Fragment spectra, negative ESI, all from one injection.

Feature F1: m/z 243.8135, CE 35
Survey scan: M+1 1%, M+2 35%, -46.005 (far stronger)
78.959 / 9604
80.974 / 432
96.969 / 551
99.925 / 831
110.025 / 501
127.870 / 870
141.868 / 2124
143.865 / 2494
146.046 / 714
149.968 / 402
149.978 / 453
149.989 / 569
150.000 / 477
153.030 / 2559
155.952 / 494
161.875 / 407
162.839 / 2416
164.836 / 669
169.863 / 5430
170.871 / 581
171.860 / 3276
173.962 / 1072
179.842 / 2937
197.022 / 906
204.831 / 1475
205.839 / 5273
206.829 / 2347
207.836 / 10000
Reads as inorganic or metal-containing ion. RT = 75 s

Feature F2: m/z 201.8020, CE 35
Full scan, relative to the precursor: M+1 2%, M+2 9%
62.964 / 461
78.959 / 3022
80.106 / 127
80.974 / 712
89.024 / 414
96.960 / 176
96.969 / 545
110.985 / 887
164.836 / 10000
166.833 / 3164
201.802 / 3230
Reads as inorganic or metal-containing ion. RT = 76 s

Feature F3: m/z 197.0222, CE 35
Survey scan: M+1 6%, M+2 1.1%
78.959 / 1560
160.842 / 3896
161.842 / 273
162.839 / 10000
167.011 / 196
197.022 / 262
Reads as inorganic or metal-containing ion. RT = 76 s

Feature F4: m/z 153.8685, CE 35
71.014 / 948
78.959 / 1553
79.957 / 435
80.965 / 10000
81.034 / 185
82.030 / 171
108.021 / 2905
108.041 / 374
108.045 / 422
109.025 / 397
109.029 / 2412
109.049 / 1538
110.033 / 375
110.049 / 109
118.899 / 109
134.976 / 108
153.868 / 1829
Reads as inorganic or metal-containing ion. A better scan would help confirm this. RT = 77 s

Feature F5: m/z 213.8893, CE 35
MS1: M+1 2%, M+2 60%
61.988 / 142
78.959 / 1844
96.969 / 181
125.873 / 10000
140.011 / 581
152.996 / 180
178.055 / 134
Reads as inorganic or metal-containing ion. RT = 77 s

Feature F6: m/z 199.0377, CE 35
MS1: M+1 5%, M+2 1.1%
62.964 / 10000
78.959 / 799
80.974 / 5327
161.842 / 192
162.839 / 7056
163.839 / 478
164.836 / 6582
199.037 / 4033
Ion C5H12O6P-, likely [M-H]- of C5H13O6P; structure open. RT = 78 s.
Fragment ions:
  m/z 199.037 C5H12O6P- precursor
  m/z 80.974 H2O3P- (C5H10O3 lost)
  m/z 78.959 O3P- (C5H12O3 lost)
Ranked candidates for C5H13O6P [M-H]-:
  OCC(CO)(CO)COP(O)O: 0.19
  [(2R,3S)-2,3,4-trihydroxypentyl] dihydrogen phosphite, CC(O)C(O)C(O)COP(O)O: 0.06
  something else: 0.75

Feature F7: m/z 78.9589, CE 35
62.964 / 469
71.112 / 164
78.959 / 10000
The ion is O3P-. May be an in-source fragment. RT = 78 s

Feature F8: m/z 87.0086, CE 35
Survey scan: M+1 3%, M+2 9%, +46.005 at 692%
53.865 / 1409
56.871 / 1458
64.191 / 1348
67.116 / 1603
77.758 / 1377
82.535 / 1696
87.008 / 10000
Ion formula probably C3H3O3-. This ion alone may not settle the call. RT = 79 s

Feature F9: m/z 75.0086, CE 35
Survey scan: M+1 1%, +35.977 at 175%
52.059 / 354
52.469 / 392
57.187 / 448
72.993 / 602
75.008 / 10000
The ion is C2H3O3-. RT = 80 s

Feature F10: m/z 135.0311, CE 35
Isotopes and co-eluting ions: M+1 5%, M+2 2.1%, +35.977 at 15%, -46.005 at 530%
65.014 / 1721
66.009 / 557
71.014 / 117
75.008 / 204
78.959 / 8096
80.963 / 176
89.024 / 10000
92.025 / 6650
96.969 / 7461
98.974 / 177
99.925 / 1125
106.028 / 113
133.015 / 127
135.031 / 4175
The ion is C5H3N4O-. RT = 81 s

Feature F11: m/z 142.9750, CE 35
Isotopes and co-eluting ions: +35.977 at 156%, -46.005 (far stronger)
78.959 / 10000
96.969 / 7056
Ion formula probably CH4O6P-. RT = 82 s.
Fragment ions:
  m/z 96.969 H2O4P- (CH2O2 lost)
  m/z 78.959 O3P- (CH2O2 + H2O lost)

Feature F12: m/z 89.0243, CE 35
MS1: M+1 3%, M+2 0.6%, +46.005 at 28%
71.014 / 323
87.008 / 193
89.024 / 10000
[M-H]- of C3H6O3, probably Lactic acid, CC(O)C(=O)O. A better scan would help confirm this. RT = 82 s.
Fragment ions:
  m/z 89.024 C3H5O3- precursor
  m/z 71.014 C3H3O2- (H2O lost)
Ranked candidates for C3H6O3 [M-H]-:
  Lactic acid, CC(O)C(=O)O: 0.78
  Dihydroxyacetone, O=C(CO)CO: 0.05
  something else: 0.17

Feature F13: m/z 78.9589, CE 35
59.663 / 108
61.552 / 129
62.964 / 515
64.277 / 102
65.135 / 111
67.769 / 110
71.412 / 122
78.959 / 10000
The ion is O3P-. May be an in-source fragment. RT = 83 s

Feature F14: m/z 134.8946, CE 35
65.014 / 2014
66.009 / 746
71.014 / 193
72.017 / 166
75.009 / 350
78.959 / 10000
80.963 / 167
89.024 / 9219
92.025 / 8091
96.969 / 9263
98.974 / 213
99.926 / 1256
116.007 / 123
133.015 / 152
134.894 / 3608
Reads as inorganic or metal-containing ion. A better scan would help confirm this. The spectrum may be mixed. RT = 83 s

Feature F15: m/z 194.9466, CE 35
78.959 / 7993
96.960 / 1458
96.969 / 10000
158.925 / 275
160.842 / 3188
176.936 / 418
Reads as inorganic or metal-containing ion. RT = 85 s

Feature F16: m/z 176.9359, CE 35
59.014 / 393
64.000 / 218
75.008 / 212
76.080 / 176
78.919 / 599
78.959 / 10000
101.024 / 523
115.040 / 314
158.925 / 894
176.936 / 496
Reads as inorganic or metal-containing ion. A better scan would help confirm this. RT = 85 s

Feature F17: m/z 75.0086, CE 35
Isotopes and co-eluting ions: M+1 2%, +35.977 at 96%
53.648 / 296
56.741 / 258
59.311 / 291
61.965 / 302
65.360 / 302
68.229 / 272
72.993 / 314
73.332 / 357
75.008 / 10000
The ion is C2H3O3-. A better scan would help confirm this. RT = 85 s

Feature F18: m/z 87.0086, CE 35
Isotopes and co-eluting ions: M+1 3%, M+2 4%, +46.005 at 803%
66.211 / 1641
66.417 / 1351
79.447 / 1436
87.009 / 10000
Ion formula probably C3H3O3-. This ion alone may not settle the call. RT = 86 s

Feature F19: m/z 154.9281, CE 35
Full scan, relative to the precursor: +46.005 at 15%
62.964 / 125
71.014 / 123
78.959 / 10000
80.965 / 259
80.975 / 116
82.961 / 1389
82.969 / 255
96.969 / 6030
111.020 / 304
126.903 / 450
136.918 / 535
Reads as inorganic or metal-containing ion. RT = 87 s

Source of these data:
Source: Homo sapiens
MS platform: Thermo Fusion Tribrid Orbitrap
Sample: clinical group: ulcerative colitis; material: colon biopsy; treatment: after FMT-AID; sample source: Biopsy; chromatography: Reversed phase; ACQUITY UPLC CSH C18 (100 x 1 mm, 1.7 um); factor: Post-FMT
Data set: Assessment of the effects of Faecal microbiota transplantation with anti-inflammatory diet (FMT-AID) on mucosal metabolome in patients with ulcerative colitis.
